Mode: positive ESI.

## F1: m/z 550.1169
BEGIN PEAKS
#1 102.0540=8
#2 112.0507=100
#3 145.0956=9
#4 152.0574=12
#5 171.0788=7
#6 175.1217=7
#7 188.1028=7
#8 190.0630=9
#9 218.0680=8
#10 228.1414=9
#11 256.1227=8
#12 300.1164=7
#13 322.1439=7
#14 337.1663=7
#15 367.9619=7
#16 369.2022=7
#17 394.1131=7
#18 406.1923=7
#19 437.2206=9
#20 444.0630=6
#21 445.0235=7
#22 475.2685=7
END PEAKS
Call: Ion formula probably C18H25N5O13P+. Confidence 0.59. RT = 1.0 min.
Peak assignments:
112.0507 = C4H6N3O+
152.0574 = C5H6N5O+
188.1028 = C7H14N3O3+
190.0630 = C7H13NO3P+
394.1131 = C12H21N5O8P+
Candidates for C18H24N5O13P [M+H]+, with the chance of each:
Nc1ccn(C2OC(CO)C(OP(=O)(O)OCC3OC(n4ccc(=O)[nH]c4=O)C(O)C3O)C2O)c(=O)n1: 0.37
Nc1ccn(C2OC(COP(=O)(O)OC3C(CO)OC(n4ccc(=O)[nH]c4=O)C3O)C(O)C2O)c(=O)n1: 0.12
other: 0.51

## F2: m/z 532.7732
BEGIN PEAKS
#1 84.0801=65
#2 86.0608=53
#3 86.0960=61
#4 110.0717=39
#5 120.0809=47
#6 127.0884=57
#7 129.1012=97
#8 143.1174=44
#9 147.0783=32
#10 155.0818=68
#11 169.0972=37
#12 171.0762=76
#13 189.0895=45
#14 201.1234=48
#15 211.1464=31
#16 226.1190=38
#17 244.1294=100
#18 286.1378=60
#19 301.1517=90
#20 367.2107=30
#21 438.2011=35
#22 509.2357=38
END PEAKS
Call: Small ions: 120.0809 C8H10N+, 86.0960 C5H12N+, 86.0608 C4H8NO+, 84.0801 C5H10N+. Often a marker: 120.0809 (phenylalanine immonium), 86.0960 (leucine or isoleucine immonium), 84.0801 (lysine or pipecolate immonium); isomers are possible. Formula: undetermined. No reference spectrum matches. RT = 2.4 min

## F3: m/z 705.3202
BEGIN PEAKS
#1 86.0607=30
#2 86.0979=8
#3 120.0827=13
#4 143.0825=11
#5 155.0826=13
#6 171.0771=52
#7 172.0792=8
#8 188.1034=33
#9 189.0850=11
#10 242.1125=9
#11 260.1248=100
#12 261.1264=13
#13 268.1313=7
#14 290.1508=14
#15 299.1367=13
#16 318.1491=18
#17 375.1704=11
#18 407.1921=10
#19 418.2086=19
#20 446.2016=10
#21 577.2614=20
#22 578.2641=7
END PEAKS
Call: Ion C31H45N8O11+, likely [M+H]+ of C31H44N8O11; structure open. Confidence 0.87. RT = 2.4 min.
Peak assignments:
86.0607 = C4H8NO+
143.0825 = C6H11N2O2+
155.0826 = C7H11N2O2+
171.0771 = C7H11N2O3+
188.1034 = C7H14N3O3+
290.1508 = C15H20N3O3+

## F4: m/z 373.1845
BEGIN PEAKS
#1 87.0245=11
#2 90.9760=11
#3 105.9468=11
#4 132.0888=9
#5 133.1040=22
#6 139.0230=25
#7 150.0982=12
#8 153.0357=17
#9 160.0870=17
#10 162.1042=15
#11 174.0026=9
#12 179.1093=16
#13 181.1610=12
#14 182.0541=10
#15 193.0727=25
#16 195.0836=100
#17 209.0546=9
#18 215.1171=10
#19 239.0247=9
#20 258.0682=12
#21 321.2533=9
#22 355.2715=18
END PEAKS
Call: Small ions: 160.0870 C9H10N3+. Formula: undetermined. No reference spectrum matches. RT = 6.8 min

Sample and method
Source: Fusobacterium nucleatum
MS platform: maXis
Time: 72 h anaerobic incubation
Material: bacterial culture
Method: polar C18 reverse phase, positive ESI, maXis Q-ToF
Medium: fecal culture medium with bile salts
Extract: methanol
Strain: Fusobacterium nucleatum subsp. polymorphum F0401
Dataset: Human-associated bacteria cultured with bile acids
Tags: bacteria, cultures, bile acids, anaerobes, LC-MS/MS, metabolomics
